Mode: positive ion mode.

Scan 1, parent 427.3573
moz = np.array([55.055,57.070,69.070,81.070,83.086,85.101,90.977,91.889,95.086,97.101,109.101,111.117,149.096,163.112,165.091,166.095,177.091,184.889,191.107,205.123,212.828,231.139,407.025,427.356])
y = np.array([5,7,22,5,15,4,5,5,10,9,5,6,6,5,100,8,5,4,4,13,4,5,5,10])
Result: Likely formula C29H46O2 ([M+H]+, ion C29H47O2+). It comes off at 6.8 min.
Structure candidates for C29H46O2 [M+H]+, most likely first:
- 49% CC(C)=CCCC(C)=CCCC(C)CCCC1(C)CCc2c(C)c(O)c(C)c(C)c2O1
- 51% none of these

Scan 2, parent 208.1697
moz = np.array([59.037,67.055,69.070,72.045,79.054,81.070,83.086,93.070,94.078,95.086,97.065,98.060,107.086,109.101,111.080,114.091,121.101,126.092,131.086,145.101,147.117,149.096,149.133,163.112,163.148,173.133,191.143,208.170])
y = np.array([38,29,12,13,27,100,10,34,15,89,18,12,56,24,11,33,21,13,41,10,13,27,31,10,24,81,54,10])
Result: Precursor loses NH3 to 191.143, H2O + NH3 to 173.133, CH3NO to 163.148, C3H9N to 149.096. A weak lead: FA 13:3 amide, C13H21NO, [M+H]+. It comes off at 6.9 min.

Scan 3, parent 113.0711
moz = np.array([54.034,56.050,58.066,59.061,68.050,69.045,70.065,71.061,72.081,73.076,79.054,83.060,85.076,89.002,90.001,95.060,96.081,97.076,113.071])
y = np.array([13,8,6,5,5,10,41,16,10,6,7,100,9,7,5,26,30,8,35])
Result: Precursor loses H2O to 95.060, CH2O to 83.060, C2H2O to 71.061, HNCO to 70.065. Likely formula C5H8N2O ([M+H]+, ion C5H9N2O+). It comes off at 6.9 min.

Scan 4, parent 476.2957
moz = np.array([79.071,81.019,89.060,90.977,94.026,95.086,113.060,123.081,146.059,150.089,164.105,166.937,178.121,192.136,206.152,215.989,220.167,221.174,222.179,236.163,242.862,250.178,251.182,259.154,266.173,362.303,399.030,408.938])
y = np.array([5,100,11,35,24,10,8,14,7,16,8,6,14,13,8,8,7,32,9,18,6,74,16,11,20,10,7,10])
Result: Low-mass fragments fit 123.081 C8H11O+, 95.086 C7H11+, 89.060 C4H9O2+. No formula scored well. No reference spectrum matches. It comes off at 7.0 min.

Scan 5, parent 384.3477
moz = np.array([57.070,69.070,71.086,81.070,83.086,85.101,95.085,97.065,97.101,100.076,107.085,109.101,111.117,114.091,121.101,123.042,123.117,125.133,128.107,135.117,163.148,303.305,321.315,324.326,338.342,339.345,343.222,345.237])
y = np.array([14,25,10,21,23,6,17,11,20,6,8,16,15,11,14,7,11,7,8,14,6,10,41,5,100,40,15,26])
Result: Precursor loses CH2O2 to 338.342. Likely formula C23H45NO3 ([M+H]+, ion C23H46NO3+). It comes off at 7.0 min.

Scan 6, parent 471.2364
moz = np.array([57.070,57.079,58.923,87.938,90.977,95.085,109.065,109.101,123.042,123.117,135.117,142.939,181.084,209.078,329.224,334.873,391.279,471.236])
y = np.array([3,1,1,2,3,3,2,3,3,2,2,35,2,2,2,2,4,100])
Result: Precursor loses SO3 to 391.279. Low-mass fragments fit 109.101 C8H13+, 95.085 C7H11+, 57.070 C4H9+. No formula scored well. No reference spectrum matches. It comes off at 7.1 min.

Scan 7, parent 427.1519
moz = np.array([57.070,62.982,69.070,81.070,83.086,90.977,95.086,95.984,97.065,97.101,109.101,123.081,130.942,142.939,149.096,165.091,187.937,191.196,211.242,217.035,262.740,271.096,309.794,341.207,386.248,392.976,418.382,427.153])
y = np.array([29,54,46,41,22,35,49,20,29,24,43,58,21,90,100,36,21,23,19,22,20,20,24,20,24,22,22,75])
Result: Low-mass fragments fit 149.096 C10H13O+, 123.081 C8H11O+, 95.086 C7H11+. No formula scored well. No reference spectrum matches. It comes off at 7.1 min.

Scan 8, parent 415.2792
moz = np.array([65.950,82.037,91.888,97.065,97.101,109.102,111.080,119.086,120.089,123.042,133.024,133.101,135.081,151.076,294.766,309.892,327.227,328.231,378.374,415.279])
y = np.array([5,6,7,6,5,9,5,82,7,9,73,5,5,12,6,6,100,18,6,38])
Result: Low-mass fragments fit 151.076 C9H11O2+, 119.086 C9H11+, 109.102 C8H13+. Tentative formulas, best first: C23H44O2PS+, score 0.09. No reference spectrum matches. It comes off at 7.1 min.

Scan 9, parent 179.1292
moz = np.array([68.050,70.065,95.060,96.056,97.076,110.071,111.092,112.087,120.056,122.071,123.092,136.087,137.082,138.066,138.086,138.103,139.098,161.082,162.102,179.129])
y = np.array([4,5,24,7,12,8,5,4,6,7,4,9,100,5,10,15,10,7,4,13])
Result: Precursor loses C3H6 to 137.082. Likely formula C9H14N4 ([M+H]+, ion C9H15N4+). It comes off at 7.5 min.

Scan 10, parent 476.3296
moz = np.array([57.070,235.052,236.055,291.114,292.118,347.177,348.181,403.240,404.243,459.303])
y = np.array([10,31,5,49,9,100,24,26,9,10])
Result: Precursor loses NH3 to 459.303. Tentatively bis(2,4-ditert-butylphenyl) hydrogen phosphite, CC(C)(C)c1ccc(OP(O)Oc2ccc(C(C)(C)C)cc2C(C)(C)C)c(C(C)(C)C)c1 (C28H43O3P, [M+NH4]+). Class: Benzene and substituted derivatives. It comes off at 7.6 min.
Structure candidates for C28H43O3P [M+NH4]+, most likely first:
- 59% bis(2,4-ditert-butylphenyl) hydrogen phosphite, CC(C)(C)c1ccc(OP(O)Oc2ccc(C(C)(C)C)cc2C(C)(C)C)c(C(C)(C)C)c1
- 41% none of these

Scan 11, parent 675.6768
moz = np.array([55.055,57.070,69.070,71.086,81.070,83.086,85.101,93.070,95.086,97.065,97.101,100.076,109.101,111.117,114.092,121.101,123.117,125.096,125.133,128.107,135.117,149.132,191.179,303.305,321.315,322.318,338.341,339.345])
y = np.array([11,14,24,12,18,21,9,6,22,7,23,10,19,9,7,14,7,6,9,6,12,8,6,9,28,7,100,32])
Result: Ion formula C44H87N2O2+; adduct and structure open. A better scan would help confirm this. It comes off at 7.6 min.

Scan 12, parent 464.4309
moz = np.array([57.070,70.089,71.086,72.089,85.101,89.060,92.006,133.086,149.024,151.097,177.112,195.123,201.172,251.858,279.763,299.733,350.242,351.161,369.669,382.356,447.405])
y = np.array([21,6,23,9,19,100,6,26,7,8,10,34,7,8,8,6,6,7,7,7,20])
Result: Precursor loses NH3 to 447.405. [M+NH4]+ of C26H54O5; a weak lead is 2-[2-[2-(2-octadecoxyethoxy)ethoxy]ethoxy]ethanol, CCCCCCCCCCCCCCCCCCOCCOCCOCCOCCO or something close to it. It comes off at 7.7 min.
Structure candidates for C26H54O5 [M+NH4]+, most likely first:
- 65% 2-[2-[2-(2-octadecoxyethoxy)ethoxy]ethoxy]ethanol, CCCCCCCCCCCCCCCCCCOCCOCCOCCOCCO
- 35% none of these

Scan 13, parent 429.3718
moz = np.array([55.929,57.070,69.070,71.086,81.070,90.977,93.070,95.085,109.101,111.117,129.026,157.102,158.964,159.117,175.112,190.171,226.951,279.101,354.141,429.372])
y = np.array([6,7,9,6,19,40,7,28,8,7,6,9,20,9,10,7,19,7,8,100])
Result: Likely formula C29H48O2 ([M+H]+, ion C29H49O2+). A better scan would help confirm this. It comes off at 7.8 min.
Structure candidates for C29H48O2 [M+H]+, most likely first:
- 14% Stigmastane-3,6-dione, CCC(CCC(C)C1CCC2C3CC(=O)C4CC(=O)CCC4(C)C3CCC12C)C(C)C
- 12% CCC(CCC(C)C1CCC2C3C(C=O)=C4CC(O)CCC4(C)C3CCC12C)C(C)C
- 10% CCC(CCC(C)C1CCC2C3C(=O)C=C4CC(O)CCC4(C)C3CCC12C)C(C)C
- 4% CCC(CCC(C)C1CCC2C3C(=O)C(=O)C4CCCCC4(C)C3CCC12C)C(C)C
- 60% none of these

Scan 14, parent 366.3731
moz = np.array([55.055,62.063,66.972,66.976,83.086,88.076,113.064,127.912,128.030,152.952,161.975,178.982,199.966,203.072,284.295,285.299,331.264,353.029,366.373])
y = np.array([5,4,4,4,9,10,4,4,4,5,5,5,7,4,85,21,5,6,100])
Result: Likely formula C24H47NO ([M+H]+, ion C24H48NO+). A better scan would help confirm this. It comes off at 7.9 min.
Structure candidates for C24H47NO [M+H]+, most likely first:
- 43% N-cyclohexyloctadecanamide, CCCCCCCCCCCCCCCCCC(=O)NC1CCCCC1
- 57% none of these

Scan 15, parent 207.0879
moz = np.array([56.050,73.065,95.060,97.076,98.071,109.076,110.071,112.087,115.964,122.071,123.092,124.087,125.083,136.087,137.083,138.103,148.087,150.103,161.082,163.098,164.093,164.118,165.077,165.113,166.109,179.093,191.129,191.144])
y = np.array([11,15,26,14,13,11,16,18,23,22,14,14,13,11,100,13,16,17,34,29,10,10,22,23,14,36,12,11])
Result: Precursor loses CO to 179.093, C2H2O to 165.077, CO2 to 163.098, CH2O2 to 161.082. Ion formula probably C9H11N4O2+. This spectrum alone may not be enough to confirm it. It comes off at 8.1 min.

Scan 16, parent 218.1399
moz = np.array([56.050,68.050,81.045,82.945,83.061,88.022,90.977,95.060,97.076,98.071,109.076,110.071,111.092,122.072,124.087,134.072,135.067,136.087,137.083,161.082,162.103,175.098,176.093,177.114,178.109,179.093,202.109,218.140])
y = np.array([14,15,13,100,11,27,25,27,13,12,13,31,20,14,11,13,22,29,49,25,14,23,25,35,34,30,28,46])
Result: Precursor loses C3H6 to 176.093. Ion formula C11H16N5+; adduct and structure open. Another ion of the same compound would help confirm this. It comes off at 8.2 min.

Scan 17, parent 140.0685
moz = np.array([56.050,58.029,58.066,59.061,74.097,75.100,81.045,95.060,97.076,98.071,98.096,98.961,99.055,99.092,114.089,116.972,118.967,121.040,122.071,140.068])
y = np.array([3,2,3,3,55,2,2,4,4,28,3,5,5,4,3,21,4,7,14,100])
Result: Low-mass fragments fit 99.055 C4H7N2O+, 98.071 C4H8N3+, 95.060 C5H7N2+. No formula scored well. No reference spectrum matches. It comes off at 8.3 min.

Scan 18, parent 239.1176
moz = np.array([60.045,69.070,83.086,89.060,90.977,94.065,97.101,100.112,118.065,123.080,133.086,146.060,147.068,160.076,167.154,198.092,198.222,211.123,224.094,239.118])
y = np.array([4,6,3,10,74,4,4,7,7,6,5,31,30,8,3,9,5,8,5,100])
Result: Precursor loses CO to 211.123. Ion formula probably C15H15N2O+. A better scan would help confirm this. It comes off at 8.3 min.

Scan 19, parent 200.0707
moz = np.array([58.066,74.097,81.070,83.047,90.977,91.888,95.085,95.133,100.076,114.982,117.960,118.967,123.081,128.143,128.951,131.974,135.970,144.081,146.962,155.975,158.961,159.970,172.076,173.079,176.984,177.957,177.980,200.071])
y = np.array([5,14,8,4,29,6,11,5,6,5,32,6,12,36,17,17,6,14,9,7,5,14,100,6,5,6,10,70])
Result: Precursor loses CO to 172.076. Ion formula probably C12H10NO2+. This spectrum alone may not be enough to confirm it. It comes off at 8.3 min.

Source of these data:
Sample origin: Homo sapiens
Mass spectrometer: Q Exactive
Preparation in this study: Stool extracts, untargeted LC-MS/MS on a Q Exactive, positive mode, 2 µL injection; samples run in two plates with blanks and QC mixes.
Clinical group: schizophrenia
Method: positive mode, Q Exactive
Material: stool
Title: Schizophrenia and aging study
